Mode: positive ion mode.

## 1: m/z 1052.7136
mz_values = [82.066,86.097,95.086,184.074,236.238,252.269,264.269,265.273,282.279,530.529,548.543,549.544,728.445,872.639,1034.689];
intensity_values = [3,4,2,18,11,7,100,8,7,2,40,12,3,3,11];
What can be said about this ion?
Likely formula C54H101NO18 ([M+H]+, ion C54H102NO18+). Class: Sphingolipids. Retention time: 761 s.
Fragment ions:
  282.279 = C18H36NO+
  264.269 = C18H34N+
  252.269 = C17H34N+
  236.238 = C16H30N+
Structure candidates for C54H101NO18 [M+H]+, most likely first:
  0.27 CCCCCCCCCCCCCC=CC(O)C(COC1OC(CO)C(OC2OC(CO)C(OC3OC(CO)C(O)C(O)C3O)C(O)C2O)C(O)C1O)NC(=O)CCCCCCCCCCCCCCCCC
  0.10 iGb3Cer d18:1/18:0, CCCCCCCCCCCCCC=CC(O)C(COC1OC(CO)C(OC2OC(CO)C(O)C(OC3OC(CO)C(O)C(O)C3O)C2O)C(O)C1O)NC(=O)CCCCCCCCCCCCCCCCC
  0.63 not listed

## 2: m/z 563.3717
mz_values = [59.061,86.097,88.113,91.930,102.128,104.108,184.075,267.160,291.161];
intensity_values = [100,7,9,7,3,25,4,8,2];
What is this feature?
Fragments with one fitting formula: 104.108 C5H14NO+, 88.113 C5H14N+, 86.097 C5H12N+, 59.061 C2H7N2+. Retention time: 359 s.

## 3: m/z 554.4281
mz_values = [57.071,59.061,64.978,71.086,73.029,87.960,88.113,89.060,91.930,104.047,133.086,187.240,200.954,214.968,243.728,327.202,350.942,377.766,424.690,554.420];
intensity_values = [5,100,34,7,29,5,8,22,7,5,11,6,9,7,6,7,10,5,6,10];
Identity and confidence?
Fragments with one fitting formula: 89.060 C4H9O2+, 88.113 C5H14N+, 73.029 C3H5O2+, 71.086 C5H11+, 59.061 C2H7N2+, 57.071 C4H9+. Retention time: 1131 s.

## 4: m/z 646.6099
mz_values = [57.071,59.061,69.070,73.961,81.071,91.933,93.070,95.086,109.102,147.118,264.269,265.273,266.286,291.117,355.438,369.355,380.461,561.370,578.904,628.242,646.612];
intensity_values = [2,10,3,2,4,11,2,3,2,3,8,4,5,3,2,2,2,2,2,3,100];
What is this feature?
Ion formula C40H81NNaO3+; adduct and structure open. Another ion of the same compound would help confirm this. Retention time: 887 s.

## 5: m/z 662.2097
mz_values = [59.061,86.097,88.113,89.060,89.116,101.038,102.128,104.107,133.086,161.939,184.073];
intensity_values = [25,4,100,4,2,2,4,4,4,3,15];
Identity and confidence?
Fragments with one fitting formula: 88.113 C5H14N+, 59.061 C2H7N2+. Retention time: 165 s.

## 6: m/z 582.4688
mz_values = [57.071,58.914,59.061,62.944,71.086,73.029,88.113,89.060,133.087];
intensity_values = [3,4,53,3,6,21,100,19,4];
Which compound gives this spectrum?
Fragments with one fitting formula: 89.060 C4H9O2+, 88.113 C5H14N+, 73.029 C3H5O2+, 71.086 C5H11+, 59.061 C2H7N2+. Retention time: 387 s.

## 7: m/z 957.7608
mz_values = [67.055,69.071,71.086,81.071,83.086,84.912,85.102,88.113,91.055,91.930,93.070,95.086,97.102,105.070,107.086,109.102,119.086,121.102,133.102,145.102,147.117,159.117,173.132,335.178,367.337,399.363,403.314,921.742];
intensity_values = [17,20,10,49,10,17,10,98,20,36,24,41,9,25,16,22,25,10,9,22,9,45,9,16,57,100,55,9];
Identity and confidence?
Fragments with one fitting formula: 121.102 C9H13+, 107.086 C8H11+, 105.070 C8H9+, 97.102 C7H13+, 95.086 C7H11+, 93.070 C7H9+, 91.055 C7H7+, 88.113 C5H14N+, 85.102 C6H13+, 83.086 C6H11+, 81.071 C6H9+, 71.086 C5H11+, 69.071 C5H9+, 67.055 C5H7+. Retention time: 916 s.

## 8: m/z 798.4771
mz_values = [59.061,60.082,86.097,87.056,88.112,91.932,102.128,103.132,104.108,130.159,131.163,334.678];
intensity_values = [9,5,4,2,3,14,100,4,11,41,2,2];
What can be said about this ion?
Fragments with one fitting formula: 130.159 C8H20N+, 104.108 C5H14NO+, 102.128 C6H16N+, 59.061 C2H7N2+. Retention time: 295 s.

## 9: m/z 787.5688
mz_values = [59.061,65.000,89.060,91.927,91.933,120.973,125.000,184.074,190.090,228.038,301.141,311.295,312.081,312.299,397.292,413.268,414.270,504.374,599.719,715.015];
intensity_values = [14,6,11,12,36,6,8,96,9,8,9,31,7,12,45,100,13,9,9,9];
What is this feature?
Fragments with one fitting formula: 89.060 C4H9O2+, 59.061 C2H7N2+. Retention time: 363 s.

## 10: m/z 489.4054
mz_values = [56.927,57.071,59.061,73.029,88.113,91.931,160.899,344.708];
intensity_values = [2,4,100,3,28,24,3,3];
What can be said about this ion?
Ranked ion formulas (unconfirmed): C30H53N2O3+ 0.62. If right, neutral C30H52N2O3, [M+H]+. Assuming C30H53N2O3+: assigned ions: 88.113 C5H14N+, 59.061 C2H7N2+. Retention time: 541 s.

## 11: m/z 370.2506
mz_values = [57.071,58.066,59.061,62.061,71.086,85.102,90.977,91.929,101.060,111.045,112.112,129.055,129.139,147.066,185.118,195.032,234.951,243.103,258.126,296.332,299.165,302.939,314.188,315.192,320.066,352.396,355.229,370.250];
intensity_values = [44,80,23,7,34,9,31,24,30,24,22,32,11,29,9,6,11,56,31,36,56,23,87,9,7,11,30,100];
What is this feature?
Neutral losses: C4H8 to 314.188. Fragments with one fitting formula: 129.139 C7H17N2+, 112.112 C7H14N+, 85.102 C6H13+, 71.086 C5H11+, 62.061 C2H8NO+, 59.061 C2H7N2+, 58.066 C3H8N+, 57.071 C4H9+. Ranked ion formulas (unconfirmed): C22H32N3O2+ 0.11. Retention time: 649 s.

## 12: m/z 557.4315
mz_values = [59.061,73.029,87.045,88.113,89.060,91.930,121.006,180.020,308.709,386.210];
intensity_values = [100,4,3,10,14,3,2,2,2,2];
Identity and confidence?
Fragments with one fitting formula: 89.060 C4H9O2+, 88.113 C5H14N+, 59.061 C2H7N2+. Ranked ion formulas (unconfirmed): C34H57N2O4+ 0.28. Retention time: 579 s.

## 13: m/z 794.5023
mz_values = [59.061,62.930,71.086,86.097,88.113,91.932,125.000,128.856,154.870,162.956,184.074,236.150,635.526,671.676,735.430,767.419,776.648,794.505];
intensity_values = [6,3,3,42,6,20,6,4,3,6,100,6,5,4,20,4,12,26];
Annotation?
Neutral losses: C3H9N to 735.430. Fragments with one fitting formula: 88.113 C5H14N+, 86.097 C5H12N+, 59.061 C2H7N2+. Retention time: 691 s.

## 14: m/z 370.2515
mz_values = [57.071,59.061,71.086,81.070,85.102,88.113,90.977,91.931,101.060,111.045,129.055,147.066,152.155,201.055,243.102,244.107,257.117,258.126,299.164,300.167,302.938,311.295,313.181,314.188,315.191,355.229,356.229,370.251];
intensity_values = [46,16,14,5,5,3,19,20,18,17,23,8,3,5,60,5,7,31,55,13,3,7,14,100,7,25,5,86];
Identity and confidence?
Neutral losses: C4H8 to 314.188. Fragments with one fitting formula: 85.102 C6H13+, 71.086 C5H11+, 59.061 C2H7N2+, 57.071 C4H9+. Retention time: 344 s.

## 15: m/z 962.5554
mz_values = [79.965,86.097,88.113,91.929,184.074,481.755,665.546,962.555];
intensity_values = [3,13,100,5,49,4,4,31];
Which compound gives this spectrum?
Ion formula probably C50H86KNO12P+. Retention time: 440 s.
Fragment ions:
  962.555 = C50H86KNO12P+ precursor
  88.113 = C5H14N+
  86.097 = C5H12N+

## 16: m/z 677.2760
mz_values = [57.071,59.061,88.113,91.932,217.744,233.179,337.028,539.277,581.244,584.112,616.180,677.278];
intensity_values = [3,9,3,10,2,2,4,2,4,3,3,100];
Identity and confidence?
Fragments with one fitting formula: 88.113 C5H14N+, 59.061 C2H7N2+, 57.071 C4H9+. Retention time: 258 s.

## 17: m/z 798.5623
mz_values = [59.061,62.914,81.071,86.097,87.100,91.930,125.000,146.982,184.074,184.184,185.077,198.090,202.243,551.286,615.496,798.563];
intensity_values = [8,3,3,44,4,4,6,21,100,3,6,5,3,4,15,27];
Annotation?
Fragments with one fitting formula: 86.097 C5H12N+, 59.061 C2H7N2+. Retention time: 733 s.

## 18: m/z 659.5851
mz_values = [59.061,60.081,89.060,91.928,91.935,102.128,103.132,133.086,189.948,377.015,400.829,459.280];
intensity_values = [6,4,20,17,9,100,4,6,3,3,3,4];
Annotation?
Fragments with one fitting formula: 102.128 C6H16N+, 89.060 C4H9O2+, 59.061 C2H7N2+. Retention time: 497 s.

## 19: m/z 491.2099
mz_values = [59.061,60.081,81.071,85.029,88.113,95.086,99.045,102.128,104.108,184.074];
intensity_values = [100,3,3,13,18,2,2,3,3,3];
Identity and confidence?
Fragments with one fitting formula: 88.113 C5H14N+, 85.029 C4H5O2+, 59.061 C2H7N2+. Retention time: 168 s.

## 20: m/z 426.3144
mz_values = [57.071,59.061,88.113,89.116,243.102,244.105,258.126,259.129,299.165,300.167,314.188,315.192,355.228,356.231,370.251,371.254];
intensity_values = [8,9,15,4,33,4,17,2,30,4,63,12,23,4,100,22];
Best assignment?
Neutral losses: C4H8 to 370.251. Fragments with one fitting formula: 88.113 C5H14N+, 59.061 C2H7N2+, 57.071 C4H9+. Ranked ion formulas (unconfirmed): C24H45NO3P+ 0.08. Retention time: 346 s.

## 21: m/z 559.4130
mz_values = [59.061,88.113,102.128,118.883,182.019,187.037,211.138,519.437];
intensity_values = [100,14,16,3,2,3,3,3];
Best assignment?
Fragments with one fitting formula: 102.128 C6H16N+, 88.113 C5H14N+, 59.061 C2H7N2+. Retention time: 360 s.

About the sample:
Organism or sample type: Homo sapiens
Acquired on: Q-Exactive
Preparation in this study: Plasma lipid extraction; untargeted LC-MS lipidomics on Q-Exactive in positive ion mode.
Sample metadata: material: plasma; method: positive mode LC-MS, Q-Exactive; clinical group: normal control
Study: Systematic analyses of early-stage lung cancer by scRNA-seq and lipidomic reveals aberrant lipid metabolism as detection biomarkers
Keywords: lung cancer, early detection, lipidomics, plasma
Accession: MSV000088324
